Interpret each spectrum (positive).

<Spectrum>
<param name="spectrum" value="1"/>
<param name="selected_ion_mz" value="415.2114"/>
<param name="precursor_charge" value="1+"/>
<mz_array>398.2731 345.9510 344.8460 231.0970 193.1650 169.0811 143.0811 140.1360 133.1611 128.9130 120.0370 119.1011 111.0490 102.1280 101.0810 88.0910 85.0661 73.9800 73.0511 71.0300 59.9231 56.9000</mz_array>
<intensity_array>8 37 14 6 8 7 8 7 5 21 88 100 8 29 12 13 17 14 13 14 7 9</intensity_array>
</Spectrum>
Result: Tentative composition C24H31O6+. A better scan would help confirm this. Much of the strong signal is not assigned to this ion. Observed at 54.8 min.

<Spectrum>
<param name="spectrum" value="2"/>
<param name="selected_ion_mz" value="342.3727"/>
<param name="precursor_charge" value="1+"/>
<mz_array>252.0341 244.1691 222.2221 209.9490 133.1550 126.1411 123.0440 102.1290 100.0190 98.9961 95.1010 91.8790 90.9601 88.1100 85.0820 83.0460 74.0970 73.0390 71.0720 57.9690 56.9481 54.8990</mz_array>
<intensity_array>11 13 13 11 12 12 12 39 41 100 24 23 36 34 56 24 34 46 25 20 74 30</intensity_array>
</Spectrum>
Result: Unassigned. Observed at 54.8 min.

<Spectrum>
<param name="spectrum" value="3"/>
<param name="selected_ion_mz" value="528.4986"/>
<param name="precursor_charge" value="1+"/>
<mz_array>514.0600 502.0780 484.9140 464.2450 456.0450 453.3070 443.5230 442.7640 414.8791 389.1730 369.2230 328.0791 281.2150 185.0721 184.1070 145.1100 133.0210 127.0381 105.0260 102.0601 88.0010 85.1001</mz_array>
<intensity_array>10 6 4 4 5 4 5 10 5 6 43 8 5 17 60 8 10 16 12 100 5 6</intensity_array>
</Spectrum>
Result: Tentative composition C32H66NO4+. Much of the strong signal is not assigned to this ion. Observed at 54.8 min.

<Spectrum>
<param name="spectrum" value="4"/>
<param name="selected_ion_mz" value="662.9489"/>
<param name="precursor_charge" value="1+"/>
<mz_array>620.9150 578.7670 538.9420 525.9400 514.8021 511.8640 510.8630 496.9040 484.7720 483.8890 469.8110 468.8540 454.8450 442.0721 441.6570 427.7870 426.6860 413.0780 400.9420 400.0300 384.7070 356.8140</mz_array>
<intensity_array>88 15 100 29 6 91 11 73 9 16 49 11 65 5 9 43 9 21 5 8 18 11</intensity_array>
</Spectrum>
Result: Likely inorganic or metal-containing ion. Observed at 54.8 min.

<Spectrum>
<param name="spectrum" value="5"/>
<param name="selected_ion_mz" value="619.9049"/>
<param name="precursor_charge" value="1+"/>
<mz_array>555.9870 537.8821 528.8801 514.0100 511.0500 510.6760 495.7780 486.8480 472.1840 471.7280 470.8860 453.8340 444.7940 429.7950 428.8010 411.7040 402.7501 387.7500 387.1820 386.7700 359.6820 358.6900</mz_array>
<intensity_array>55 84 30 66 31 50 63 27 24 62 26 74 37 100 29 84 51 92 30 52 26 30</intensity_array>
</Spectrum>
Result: Likely inorganic or metal-containing ion. Observed at 54.8 min.

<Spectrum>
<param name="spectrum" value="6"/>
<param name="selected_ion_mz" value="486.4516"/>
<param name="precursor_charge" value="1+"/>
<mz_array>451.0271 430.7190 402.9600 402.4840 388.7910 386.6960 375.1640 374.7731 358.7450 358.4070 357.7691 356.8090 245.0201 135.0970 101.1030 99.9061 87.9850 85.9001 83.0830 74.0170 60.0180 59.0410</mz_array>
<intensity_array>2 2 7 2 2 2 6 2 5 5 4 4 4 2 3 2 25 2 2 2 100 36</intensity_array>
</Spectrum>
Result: Tentative composition C29H60NO4+. Much of the strong signal is not assigned to this ion. Observed at 54.8 min.

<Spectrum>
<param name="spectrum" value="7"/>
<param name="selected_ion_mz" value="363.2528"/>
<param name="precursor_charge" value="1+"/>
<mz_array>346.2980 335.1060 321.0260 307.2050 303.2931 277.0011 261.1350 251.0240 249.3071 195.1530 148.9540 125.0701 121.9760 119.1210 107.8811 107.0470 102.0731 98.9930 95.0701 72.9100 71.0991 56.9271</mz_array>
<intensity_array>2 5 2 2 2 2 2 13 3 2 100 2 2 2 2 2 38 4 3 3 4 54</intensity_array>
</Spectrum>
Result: Tentative composition C22H35O4+. Much of the strong signal is not assigned to this ion. Observed at 54.8 min.

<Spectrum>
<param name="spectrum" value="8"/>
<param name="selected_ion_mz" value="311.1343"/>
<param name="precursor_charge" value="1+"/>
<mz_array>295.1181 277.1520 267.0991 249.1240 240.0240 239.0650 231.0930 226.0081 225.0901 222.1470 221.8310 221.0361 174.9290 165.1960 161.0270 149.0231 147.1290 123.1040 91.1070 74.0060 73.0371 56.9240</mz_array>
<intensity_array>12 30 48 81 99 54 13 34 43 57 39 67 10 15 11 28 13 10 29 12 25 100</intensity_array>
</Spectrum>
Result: Likely siloxane background ion. A better scan would help confirm this. Observed at 54.8 min.

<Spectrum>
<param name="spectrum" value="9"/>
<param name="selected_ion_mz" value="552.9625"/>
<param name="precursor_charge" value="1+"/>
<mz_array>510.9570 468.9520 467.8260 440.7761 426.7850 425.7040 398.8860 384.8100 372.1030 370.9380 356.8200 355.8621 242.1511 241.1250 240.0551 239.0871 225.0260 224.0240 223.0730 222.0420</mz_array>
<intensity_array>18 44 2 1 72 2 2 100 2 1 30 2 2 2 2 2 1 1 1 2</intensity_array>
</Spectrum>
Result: Likely inorganic or metal-containing ion. A better scan would help confirm this. Observed at 54.8 min.

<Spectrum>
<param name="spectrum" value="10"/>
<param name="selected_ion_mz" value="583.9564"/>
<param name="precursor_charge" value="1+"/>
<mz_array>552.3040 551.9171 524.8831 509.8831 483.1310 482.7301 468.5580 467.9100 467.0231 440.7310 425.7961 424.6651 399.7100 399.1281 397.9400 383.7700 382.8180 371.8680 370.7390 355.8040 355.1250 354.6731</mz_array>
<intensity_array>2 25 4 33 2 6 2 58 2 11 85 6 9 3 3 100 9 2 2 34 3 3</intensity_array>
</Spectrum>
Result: Likely inorganic or metal-containing ion. Observed at 54.8 min.

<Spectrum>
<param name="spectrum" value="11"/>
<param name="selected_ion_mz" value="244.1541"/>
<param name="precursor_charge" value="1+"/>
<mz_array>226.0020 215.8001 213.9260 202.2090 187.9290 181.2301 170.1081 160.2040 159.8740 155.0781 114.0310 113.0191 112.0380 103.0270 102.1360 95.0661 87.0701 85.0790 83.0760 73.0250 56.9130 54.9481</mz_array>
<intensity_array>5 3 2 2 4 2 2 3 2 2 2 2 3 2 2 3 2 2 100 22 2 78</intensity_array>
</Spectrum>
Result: Tentative composition C12H22NO4+. Much of the strong signal is not assigned to this ion. Observed at 54.8 min.

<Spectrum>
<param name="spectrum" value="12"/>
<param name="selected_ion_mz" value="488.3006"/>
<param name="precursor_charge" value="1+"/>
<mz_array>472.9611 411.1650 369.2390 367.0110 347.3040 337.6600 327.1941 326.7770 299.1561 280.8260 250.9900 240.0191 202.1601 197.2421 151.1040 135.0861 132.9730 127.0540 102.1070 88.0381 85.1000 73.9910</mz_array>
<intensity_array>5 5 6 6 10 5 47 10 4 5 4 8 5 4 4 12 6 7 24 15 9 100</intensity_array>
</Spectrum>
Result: Tentative composition C28H42NO6+. Observed at 54.8 min.

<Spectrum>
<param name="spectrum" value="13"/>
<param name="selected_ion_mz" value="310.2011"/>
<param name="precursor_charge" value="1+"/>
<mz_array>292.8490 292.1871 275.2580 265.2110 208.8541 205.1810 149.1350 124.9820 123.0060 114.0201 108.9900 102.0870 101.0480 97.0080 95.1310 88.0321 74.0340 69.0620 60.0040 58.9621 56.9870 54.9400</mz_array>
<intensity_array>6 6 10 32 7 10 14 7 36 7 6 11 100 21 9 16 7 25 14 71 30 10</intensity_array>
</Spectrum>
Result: Tentative composition C17H28NO4+. A better scan would help confirm this. Much of the strong signal is not assigned to this ion. Observed at 54.8 min.

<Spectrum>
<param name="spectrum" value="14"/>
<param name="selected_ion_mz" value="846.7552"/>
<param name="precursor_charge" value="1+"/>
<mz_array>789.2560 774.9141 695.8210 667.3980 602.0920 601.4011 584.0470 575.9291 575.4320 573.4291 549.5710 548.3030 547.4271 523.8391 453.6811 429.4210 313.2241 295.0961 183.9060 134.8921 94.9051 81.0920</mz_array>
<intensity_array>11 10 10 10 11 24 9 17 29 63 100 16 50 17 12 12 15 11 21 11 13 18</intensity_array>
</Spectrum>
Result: Tentative composition C53H100NO6+. Much of the strong signal is not assigned to this ion. Observed at 54.8 min.

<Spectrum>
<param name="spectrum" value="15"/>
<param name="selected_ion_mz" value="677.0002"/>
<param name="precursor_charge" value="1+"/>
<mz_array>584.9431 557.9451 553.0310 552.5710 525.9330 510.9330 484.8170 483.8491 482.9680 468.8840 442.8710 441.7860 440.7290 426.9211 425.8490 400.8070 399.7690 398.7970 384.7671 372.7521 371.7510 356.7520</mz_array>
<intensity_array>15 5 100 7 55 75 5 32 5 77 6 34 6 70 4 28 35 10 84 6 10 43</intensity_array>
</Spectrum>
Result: Likely inorganic or metal-containing ion. Observed at 54.8 min.

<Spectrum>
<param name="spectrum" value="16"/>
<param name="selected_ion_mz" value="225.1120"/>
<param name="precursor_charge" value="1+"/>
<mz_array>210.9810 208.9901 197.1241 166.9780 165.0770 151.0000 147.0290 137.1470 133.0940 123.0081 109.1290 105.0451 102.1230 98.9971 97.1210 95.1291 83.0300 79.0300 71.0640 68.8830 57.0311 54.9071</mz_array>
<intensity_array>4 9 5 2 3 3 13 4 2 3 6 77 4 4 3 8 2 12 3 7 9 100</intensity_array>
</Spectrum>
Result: Composition C12H17O4+; not identified further. A better scan would help confirm this. Observed at 54.8 min.

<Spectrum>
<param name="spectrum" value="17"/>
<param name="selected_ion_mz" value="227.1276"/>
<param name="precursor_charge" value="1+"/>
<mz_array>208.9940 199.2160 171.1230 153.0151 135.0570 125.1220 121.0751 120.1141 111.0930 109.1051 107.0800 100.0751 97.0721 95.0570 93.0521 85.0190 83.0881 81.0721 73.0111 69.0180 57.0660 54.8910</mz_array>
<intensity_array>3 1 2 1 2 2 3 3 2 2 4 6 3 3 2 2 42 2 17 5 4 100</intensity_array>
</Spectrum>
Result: Composition C12H19O4+; not identified further. A better scan would help confirm this. Much of the strong signal is not assigned to this ion. Observed at 54.8 min.

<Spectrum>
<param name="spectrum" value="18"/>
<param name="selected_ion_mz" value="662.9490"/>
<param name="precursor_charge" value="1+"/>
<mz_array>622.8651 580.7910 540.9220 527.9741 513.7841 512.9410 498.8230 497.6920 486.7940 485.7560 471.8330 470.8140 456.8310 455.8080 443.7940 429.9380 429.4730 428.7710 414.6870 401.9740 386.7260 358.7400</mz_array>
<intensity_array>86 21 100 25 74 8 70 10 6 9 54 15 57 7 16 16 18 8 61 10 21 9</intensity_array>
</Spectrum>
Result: Likely inorganic or metal-containing ion. Observed at 54.8 min.

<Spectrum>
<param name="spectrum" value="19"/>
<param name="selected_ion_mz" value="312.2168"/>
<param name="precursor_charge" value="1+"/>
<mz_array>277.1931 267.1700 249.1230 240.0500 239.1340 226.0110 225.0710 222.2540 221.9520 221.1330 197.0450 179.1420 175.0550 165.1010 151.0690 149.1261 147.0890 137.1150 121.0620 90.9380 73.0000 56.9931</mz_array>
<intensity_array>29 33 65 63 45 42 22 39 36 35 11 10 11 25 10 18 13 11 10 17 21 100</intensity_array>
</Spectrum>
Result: Tentative composition C17H30NO4+. Much of the strong signal is not assigned to this ion. Observed at 54.8 min.

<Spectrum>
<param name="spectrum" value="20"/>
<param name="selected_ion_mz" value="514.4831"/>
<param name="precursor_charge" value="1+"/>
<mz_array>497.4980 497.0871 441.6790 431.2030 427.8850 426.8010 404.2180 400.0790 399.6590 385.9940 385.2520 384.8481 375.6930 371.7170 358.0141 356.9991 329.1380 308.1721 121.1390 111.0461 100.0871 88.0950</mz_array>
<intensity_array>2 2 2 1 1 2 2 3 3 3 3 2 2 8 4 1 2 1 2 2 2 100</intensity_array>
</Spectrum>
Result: Tentative composition C31H64NO4+. A better scan would help confirm this. Much of the strong signal is not assigned to this ion. Observed at 54.8 min.

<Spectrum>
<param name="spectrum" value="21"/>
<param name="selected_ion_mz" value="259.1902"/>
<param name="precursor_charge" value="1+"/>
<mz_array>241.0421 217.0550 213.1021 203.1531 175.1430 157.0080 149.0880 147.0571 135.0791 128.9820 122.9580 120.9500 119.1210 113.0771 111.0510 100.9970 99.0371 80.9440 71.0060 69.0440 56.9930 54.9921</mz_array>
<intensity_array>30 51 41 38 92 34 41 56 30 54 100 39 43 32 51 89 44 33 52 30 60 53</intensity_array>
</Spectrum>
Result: Unknown. Observed at 54.8 min.

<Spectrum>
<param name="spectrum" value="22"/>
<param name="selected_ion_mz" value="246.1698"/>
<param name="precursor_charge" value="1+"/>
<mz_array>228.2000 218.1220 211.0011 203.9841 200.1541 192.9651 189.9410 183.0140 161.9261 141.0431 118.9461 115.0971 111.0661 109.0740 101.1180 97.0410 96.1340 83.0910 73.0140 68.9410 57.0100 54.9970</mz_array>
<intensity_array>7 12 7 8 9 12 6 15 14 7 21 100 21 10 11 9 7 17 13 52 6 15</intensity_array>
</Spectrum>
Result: Tentative composition C12H24NO4+. A better scan would help confirm this. Observed at 54.8 min.

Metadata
Sample origin: Homo sapiens
Mass spectrometer: Orbitrap Eclipse
Method: MS/MS in quadrupole linear ion trap
Material: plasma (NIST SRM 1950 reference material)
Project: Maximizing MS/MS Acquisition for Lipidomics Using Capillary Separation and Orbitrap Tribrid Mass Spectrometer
